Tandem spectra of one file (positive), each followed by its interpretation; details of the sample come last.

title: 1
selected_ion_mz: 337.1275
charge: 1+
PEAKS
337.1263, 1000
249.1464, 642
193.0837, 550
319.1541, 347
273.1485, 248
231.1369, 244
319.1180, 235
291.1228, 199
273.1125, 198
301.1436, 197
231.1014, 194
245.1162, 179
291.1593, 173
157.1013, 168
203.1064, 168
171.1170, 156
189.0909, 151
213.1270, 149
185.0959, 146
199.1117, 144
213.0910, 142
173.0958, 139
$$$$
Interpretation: Ion formula probably C15H22NaO7+. Another ion of the same compound would help confirm this. Confidence 0.61. RT = 3.7 min.
Annotated peaks: 157.1013 = C12H13+ loss of C3H9NaO7; 171.1170 = C13H15+ loss of C2H7NaO7; 173.0958 = C12H13O+ loss of C3H9NaO6; 185.0959 = C13H13O+ loss of C2H9NaO6; 189.0909 = C12H13O2+ loss of C3H9NaO5; 193.0837 = C9H14NaO3+ loss of C6H8O4; 199.1117 = C14H15O+ loss of CH7NaO6; 203.1064 = C13H15O2+ loss of C2H7NaO5; 213.0910 = C14H13O2+ loss of CH9NaO5; 231.1014 = C14H15O3+ loss of CH7NaO4; 245.1162 = C15H17O3+ loss of H5NaO4; 249.1464 = C13H22NaO3+ loss of C2O4; 337.1263 = precursor

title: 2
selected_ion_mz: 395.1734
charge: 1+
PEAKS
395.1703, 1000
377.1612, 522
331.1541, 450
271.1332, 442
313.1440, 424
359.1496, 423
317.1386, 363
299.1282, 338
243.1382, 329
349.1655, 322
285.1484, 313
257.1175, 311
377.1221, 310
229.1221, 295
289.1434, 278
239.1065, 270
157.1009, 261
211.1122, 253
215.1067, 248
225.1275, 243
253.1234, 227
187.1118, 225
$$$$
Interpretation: Likely calcium adduct ion: CaC16H34NO5Cl+. Confidence 0.66. RT = 3.8 min

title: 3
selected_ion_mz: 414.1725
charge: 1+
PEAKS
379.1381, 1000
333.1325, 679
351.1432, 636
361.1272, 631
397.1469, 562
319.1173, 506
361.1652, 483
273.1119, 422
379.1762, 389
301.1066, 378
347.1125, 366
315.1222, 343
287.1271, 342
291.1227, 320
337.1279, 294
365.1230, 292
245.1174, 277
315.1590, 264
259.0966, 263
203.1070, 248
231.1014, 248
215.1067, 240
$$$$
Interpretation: Likely metal adduct ion. A better scan would help confirm this. Confidence 0.65. RT = 3.6 min

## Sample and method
Source given for the study: environmental samples
Instrument: Q Exactive
Study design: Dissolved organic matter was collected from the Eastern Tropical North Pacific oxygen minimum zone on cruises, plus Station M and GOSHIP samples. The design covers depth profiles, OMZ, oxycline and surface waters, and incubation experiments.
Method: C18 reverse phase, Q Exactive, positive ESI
Extract: solid phase extraction (PPL), methanol
Material: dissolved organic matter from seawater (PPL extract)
Study: Lab ETNP 2017 and 2018
